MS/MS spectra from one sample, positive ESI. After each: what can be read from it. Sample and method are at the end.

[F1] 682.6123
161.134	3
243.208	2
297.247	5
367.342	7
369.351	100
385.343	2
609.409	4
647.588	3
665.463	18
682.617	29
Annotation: Tentatively the lipid CE 18:2;O (C45H76O3, [M+NH4]+). This scan alone may not settle the call. Confidence 0.67. Retention time: 9.8 min.
Fragment ions: 682.617 precursor; 369.351 C27H45+

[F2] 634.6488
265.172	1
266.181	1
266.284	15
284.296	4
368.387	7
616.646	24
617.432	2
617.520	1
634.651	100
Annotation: The ion is C42H84NO2+. Confidence 1.00. Retention time: 9.0 min.
Fragment ions: 634.651 precursor; 368.387 C24H50NO+; 284.296 C18H38NO+; 266.284 C18H36N+

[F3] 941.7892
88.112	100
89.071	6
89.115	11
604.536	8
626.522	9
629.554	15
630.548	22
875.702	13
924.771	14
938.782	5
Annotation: Fragments with one fitting formula: 89.071 C3H9N2O+, 88.112 C5H14N+. Retention time: 10.0 min.

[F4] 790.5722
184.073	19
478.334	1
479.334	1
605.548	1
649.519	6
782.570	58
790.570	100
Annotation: Best ion formula, uncertain: C46H81NO7P+. Retention time: 6.2 min.

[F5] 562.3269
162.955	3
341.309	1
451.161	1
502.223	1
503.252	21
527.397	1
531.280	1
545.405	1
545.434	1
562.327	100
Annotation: C26H54KNO7P+; most likely C26H54NO7P as [M+K]+. No structure assigned. Confidence 0.87. Retention time: 2.2 min.
Fragment ions: 562.327 precursor; 531.280 C25H49KO7P+ (CH5N lost); 503.252 C23H45KO7P+ (C3H9N lost); 162.955 C2H5KO4P+

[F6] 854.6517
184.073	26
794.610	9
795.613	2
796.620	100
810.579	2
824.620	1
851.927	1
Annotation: Tentatively Diisononyl phthalate, CC(C)CCCCCCOC(=O)c1ccccc1C(=O)OCCCCCCC(C)C or a related isomer (C26H42O4, [2M+NH4]+). Another ion of the same compound would help confirm this. Confidence 0.52. Retention time: 6.9 min.
Fragment ions: 796.620 C50H84O7+•; 184.073 C9H12O4+•

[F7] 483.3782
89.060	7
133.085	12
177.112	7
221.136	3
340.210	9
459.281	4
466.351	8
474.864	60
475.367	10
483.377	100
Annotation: Losses from the precursor: NH3 to 466.351. Fragments with one fitting formula: 89.060 C4H9O2+. Retention time: 3.8 min.

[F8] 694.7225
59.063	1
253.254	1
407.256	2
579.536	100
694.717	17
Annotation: Likely inorganic or metal-containing ion. Confidence 0.80. Retention time: 9.3 min.

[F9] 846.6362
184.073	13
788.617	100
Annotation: Best ion formula, uncertain: C50H89NO7P+. This scan alone may not settle the call. Much of the strong signal is not assigned to this ion. Retention time: 7.3 min.

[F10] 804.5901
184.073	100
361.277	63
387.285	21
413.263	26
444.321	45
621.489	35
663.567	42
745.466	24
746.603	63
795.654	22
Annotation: Best ion formula, uncertain: C47H83NO7P+. This scan alone may not settle the call. Confidence 0.80. Retention time: 7.4 min.
Fragment ions: 444.321 C24H47NO4P+; 413.263 C19H42O7P+; 361.277 C26H35N+•; 184.073 C5H15NO4P+

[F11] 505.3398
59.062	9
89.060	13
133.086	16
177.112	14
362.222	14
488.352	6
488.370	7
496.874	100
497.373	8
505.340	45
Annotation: Fragments with one fitting formula: 133.086 C6H13O3+, 89.060 C4H9O2+. Retention time: 3.7 min.

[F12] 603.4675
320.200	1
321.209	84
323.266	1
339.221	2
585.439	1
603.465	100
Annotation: Tentative formulas, best first: C36H64N2O3P+ (93% of fragment height). Retention time: 2.5 min.

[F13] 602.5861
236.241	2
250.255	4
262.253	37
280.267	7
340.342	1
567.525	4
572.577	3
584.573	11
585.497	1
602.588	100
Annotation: Tentatively the lipid Cer 40:2;O2 (C40H77NO3, [M+H-H2O]+). Confidence 0.68. Retention time: 8.1 min.
Fragment ions: 602.588 precursor; 584.573 C40H74NO+ (H2O lost); 572.577 C39H74NO+ (CH2O lost); 262.253 C18H32N+

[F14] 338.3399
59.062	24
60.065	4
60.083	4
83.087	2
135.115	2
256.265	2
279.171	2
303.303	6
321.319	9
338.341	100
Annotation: The ion is C22H44NO+. Retention time: 4.3 min.

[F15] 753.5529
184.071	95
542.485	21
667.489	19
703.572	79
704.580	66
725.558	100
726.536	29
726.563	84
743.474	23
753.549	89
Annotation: Losses from the precursor: HCN to 726.536, CO to 725.558. Retention time: 5.8 min.

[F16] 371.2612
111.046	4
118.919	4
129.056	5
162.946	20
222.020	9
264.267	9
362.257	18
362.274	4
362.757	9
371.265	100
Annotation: Not annotated. Retention time: 5.8 min.

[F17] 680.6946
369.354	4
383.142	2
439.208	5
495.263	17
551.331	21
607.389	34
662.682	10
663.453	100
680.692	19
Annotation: The ion is C44H90NO3+. This scan alone may not settle the call. Much of the strong signal is not assigned to this ion. Retention time: 9.4 min.

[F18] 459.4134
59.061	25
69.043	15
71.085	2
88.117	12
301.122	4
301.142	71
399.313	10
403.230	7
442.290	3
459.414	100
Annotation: Fragments with one fitting formula: 69.043 C3H5N2+, 59.061 C2H7N2+. Retention time: 3.6 min.

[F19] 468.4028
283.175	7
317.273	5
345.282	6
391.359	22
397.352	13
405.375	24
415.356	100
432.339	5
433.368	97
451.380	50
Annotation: Tentative formulas, best first: C28H54NO4+ (60% of fragment height). If C28H54NO4+: fragments: 451.380 C28H51O4+, 433.368 C28H49O3+, 415.356 C28H47O2+, 391.359 C26H47O2+. Retention time: 2.2 min.

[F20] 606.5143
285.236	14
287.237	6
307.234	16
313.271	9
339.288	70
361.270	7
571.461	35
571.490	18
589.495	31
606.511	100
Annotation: Best ion formula, uncertain: C37H68NO5+. This scan alone may not settle the call. Retention time: 7.0 min.

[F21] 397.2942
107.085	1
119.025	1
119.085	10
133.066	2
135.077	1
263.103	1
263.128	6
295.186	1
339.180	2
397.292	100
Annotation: C21H42NaO5+; most likely C21H42O5 as [M+Na]+. No structure assigned. Another ion of the same compound would help confirm this. Confidence 0.87. Retention time: 2.5 min.
Fragment ions: 397.292 precursor; 295.186 C15H28NaO4+; 135.077 C7H12NaO+; 119.085 C9H11+; 107.085 C8H11+

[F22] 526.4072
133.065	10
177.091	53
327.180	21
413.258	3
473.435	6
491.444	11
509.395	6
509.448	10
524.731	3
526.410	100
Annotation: Tentative formulas, best first: C30H56NO6+ (43% of fragment height). Retention time: 4.2 min.

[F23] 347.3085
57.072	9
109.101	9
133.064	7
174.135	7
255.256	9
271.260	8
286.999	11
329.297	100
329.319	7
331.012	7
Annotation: C20H44O2P+; most likely C20H43O2P as [M+H]+. No structure assigned. Confidence 0.73. Retention time: 3.2 min.
Candidates for C20H43O2P [M+H]+, with the chance of each: didecylphosphinic acid, CCCCCCCCCCP(=O)(O)CCCCCCCCCC 0.48; 8-dihexylphosphoryloctan-1-ol, CCCCCCP(=O)(CCCCCC)CCCCCCCCO 0.05; other 0.47

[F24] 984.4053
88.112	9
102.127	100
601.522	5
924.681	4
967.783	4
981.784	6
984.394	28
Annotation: Fragments with one fitting formula: 102.127 C6H16N+, 88.112 C5H14N+. Retention time: 10.4 min.

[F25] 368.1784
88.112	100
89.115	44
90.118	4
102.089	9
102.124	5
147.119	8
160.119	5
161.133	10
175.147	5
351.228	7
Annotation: Fragments with one fitting formula: 161.133 C12H17+, 88.112 C5H14N+. Retention time: 10.5 min.

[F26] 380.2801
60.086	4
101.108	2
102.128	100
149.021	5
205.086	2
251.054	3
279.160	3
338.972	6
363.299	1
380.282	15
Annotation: Fragments with one fitting formula: 102.128 C6H16N+. Tentative formulas, best first: C22H38NO4+ (50% of fragment height). The first would be C22H37NO4 as [M+H]+. Retention time: 5.0 min.

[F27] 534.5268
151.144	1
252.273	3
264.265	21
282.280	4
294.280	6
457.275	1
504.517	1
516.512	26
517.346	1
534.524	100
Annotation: Tentatively the lipid Cer 35:1;O2 (C35H69NO3, [M+H-H2O]+). This scan alone may not settle the call. Confidence 0.53. Retention time: 8.5 min.
Fragment ions: 534.524 precursor; 516.512 C35H66NO+ (H2O lost); 294.280 C19H36NO+; 282.280 C18H36NO+

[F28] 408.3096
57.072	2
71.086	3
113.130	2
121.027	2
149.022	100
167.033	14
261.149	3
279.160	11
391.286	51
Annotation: C24H42NO4+; most likely C24H38O4 as [M+NH4]+. No structure assigned. Confidence 0.87. Retention time: 8.9 min.
Candidates for C24H38O4 [M+NH4]+, with the chance of each: Bis(2-ethylhexyl) terephthalate, CCCCC(CC)COC(=O)c1ccc(C(=O)OCC(CC)CCCC)cc1 0.30; bis(2-ethylhexyl) benzene-1,3-dicarboxylate, CCCCC(CC)COC(=O)c1cccc(C(=O)OCC(CC)CCCC)c1 0.09; dioctyl benzene-1,4-dicarboxylate, CCCCCCCCOC(=O)c1ccc(C(=O)OCCCCCCCC)cc1 0.06; bis(6-methylheptyl) benzene-1,3-dicarboxylate, CC(C)CCCCCOC(=O)c1cccc(C(=O)OCCCCCC(C)C)c1 0.04; dioctyl benzene-1,3-dicarboxylate, CCCCCCCCOC(=O)c1cccc(C(=O)OCCCCCCCC)c1 0.04; other 0.47
Fragment ions: 391.286 C24H39O4+ (NH3 lost); 279.160 C16H23O4+; 167.033 C8H7O4+; 149.022 C8H5O3+

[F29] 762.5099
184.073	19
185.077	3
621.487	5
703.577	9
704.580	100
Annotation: Best ion formula, uncertain: C43H73NO8P+. Much of the strong signal is not assigned to this ion. Retention time: 5.8 min.

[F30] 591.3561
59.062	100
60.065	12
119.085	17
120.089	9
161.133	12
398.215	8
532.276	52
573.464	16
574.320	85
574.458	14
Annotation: Fragments with one fitting formula: 161.133 C12H17+, 119.085 C9H11+. Retention time: 3.0 min.

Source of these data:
Species: Homo sapiens
Method: reversed-phase LC-MS QTOF positive mode
Clinical group: Pre-diabetic
Neuropathy: Neuropathy
Material: plasma
Dataset: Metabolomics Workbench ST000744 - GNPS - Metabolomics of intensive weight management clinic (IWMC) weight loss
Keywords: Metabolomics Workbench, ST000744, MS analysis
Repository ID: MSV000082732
